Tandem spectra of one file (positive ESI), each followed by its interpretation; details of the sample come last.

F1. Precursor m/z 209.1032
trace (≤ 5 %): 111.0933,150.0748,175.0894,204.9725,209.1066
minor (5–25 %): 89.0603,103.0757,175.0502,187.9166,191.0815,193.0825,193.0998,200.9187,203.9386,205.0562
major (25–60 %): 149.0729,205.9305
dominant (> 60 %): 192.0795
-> Ion formula probably C9H13N4O2+. A better scan would help confirm this. Some main peaks are unassigned, so the spectrum may be mixed. Elutes at 56 s.

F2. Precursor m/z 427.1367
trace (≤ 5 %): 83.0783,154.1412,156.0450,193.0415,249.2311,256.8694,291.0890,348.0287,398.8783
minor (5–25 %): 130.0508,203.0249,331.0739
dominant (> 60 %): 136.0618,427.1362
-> Ion formula probably C18H28KO9+. This ion alone may not settle the call. Some main peaks are unassigned, so the spectrum may be mixed. Elutes at 56 s.

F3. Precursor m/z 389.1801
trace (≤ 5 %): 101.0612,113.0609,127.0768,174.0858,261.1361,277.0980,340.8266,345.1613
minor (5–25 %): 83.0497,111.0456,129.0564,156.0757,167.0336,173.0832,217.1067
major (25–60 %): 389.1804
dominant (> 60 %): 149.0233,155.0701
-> Tentatively 1,4,7,14,17-pentaoxacyclotricosane-8,13,18,23-tetrone, O=C1CCCCC(=O)OCCOC(=O)CCCCC(=O)OCCOCCO1 (C18H28O9, [M+H]+). Confidence 0.64. Elutes at 57 s.
Annotated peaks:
  389.1804: C18H29O9+ precursor
  217.1067: C10H17O5+
  167.0336: C8H7O4+
  149.0233: C8H5O3+
  83.0497: C5H7O+
Possible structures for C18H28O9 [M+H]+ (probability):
  1,4,7,14,17-pentaoxacyclotricosane-8,13,18,23-tetrone, O=C1CCCCC(=O)OCCOC(=O)CCCCC(=O)OCCOCCO1, p=0.64
  something else, p=0.36

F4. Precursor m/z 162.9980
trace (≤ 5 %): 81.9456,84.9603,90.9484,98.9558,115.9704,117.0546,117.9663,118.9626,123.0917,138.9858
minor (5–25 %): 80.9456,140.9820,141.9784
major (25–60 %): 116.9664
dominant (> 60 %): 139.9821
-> Reads as inorganic or metal-containing ion. Confidence 0.80. Elutes at 57 s.

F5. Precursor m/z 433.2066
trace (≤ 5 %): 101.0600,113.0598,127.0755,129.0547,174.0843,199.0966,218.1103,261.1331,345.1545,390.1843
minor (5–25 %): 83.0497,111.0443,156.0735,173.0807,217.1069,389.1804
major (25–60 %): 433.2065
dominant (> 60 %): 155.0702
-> Tentatively 1,4,7,14,17,20-hexaoxacyclohexacosane-8,13,21,26-tetrone, O=C1CCCCC(=O)OCCOCCOC(=O)CCCCC(=O)OCCOCCO1 (C20H32O10, [M+H]+). Confidence 0.67. Elutes at 58 s.
Annotated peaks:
  433.2065: C20H33O10+ precursor
  389.1804: C18H29O9+
  217.1069: C10H17O5+
  173.0807: C8H13O4+
  129.0547: C6H9O3+
  127.0755: C7H11O2+
  111.0443: C6H7O2+
  83.0497: C5H7O+
Possible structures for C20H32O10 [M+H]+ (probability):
  1,4,7,14,17,20-hexaoxacyclohexacosane-8,13,21,26-tetrone, O=C1CCCCC(=O)OCCOCCOC(=O)CCCCC(=O)OCCOCCO1, p=0.67
  something else, p=0.33

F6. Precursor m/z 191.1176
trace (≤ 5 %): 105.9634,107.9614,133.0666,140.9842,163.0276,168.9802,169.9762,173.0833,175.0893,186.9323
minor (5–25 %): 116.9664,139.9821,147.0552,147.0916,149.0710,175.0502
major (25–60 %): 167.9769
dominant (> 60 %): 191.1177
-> Ion formula probably C11H15N2O+. A better scan would help confirm this. Elutes at 58 s.

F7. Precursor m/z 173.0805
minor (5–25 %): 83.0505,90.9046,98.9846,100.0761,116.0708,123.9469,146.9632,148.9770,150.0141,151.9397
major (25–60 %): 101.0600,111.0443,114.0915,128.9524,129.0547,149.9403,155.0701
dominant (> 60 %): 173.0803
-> Ion formula probably C8H13O4+. May be an in-source fragment. Elutes at 59 s.

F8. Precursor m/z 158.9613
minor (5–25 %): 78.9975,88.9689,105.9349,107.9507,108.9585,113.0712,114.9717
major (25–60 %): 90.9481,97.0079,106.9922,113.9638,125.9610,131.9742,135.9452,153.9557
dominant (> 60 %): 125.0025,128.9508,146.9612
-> Reads as inorganic or metal-containing ion. Confidence 0.80. Elutes at 59 s.

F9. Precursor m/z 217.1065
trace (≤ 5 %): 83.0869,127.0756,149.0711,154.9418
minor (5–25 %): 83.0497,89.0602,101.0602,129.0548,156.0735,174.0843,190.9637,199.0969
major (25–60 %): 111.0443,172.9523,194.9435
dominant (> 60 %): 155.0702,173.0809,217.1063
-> Tentatively Lactone G (AA-DEG), O=C1CCCCC(=O)OCCOCCO1 (C10H16O5, [M+H]+). Confidence 0.62. Elutes at 60 s.
Annotated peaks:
  217.1063: C10H17O5+ precursor
  199.0969: C10H15O4+
  173.0809: C8H13O4+
  129.0548: C6H9O3+
  127.0756: C7H11O2+
  111.0443: C6H7O2+
  101.0602: C5H9O2+
  89.0602: C4H9O2+
  83.0497: C5H7O+
Possible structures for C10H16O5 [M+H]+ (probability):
  Lactone G (AA-DEG), O=C1CCCCC(=O)OCCOCCO1, p=0.62
  something else, p=0.38

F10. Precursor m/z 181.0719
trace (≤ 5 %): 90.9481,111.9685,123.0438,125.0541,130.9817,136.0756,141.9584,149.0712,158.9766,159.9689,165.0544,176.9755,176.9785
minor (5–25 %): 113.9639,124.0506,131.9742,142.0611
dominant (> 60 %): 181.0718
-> Likely Theophylline, Cn1c(=O)c2[nH]cnc2n(C)c1=O (C7H8N4O2, [M+H]+). Confidence 0.83. Elutes at 60 s.
Annotated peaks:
  181.0718: C7H9N4O2+ precursor
  142.0611: C5H8N3O2+
  136.0756: C6H8N4+•
  124.0506: C5H6N3O+
Possible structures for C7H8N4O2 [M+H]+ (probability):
  Theophylline, Cn1c(=O)c2[nH]cnc2n(C)c1=O, p=0.83
  Paraxanthine, Cn1c(O)nc2ncn(C)c2c1=O, p=0.07
  something else, p=0.10

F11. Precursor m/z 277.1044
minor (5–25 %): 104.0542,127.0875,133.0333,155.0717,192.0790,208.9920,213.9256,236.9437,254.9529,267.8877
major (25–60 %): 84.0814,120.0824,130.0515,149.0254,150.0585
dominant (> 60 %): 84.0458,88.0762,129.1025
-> Small ions: 127.0875 C6H11N2O+, 88.0762 C4H10NO+, 84.0814 C5H10N+. Possible markers: 84.0814 (lysine or pipecolate immonium). No formula scored well. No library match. Elutes at 60 s.

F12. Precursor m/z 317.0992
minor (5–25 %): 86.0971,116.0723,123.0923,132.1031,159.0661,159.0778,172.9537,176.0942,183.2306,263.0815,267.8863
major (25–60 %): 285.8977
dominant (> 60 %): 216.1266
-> Small ions: 132.1031 C6H14NO2+, 123.0923 C7H11N2+, 86.0971 C5H12N+. Possible markers: 86.0971 (leucine or isoleucine immonium). No formula scored well. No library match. Elutes at 61 s.

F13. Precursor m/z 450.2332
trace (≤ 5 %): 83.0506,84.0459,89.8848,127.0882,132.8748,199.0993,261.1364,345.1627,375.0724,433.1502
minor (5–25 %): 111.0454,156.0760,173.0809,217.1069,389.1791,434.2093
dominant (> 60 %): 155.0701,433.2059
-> Likely 1,4,7,14,17,20-hexaoxacyclohexacosane-8,13,21,26-tetrone, O=C1CCCCC(=O)OCCOCCOC(=O)CCCCC(=O)OCCOCCO1 (C20H32O10, [M+NH4]+). Class: Carboxylic acids and derivatives. Confidence 0.73. Elutes at 62 s.
Annotated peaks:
  433.2059: C20H33O10+
  389.1791: C18H29O9+
  217.1069: C10H17O5+
  173.0809: C8H13O4+
Possible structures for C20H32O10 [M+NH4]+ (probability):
  1,4,7,14,17,20-hexaoxacyclohexacosane-8,13,21,26-tetrone, O=C1CCCCC(=O)OCCOCCOC(=O)CCCCC(=O)OCCOCCO1, p=0.73
  something else, p=0.27

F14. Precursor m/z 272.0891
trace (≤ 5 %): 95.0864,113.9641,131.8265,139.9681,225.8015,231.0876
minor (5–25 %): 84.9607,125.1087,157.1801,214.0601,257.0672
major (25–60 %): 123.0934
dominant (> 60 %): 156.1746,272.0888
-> Composition C13H15NNaO4+; not identified further. This ion alone may not settle the call. Some main peaks are unassigned, so the spectrum may be mixed. Elutes at 62 s.

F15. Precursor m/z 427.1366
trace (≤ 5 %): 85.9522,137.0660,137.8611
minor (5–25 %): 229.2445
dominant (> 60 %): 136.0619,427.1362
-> Ion formula probably C18H28KO9+. This ion alone may not settle the call. Some main peaks are unassigned, so the spectrum may be mixed. Elutes at 63 s.

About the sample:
Species: Homo sapiens
Mass spectrometer: Q Exactive
Preparation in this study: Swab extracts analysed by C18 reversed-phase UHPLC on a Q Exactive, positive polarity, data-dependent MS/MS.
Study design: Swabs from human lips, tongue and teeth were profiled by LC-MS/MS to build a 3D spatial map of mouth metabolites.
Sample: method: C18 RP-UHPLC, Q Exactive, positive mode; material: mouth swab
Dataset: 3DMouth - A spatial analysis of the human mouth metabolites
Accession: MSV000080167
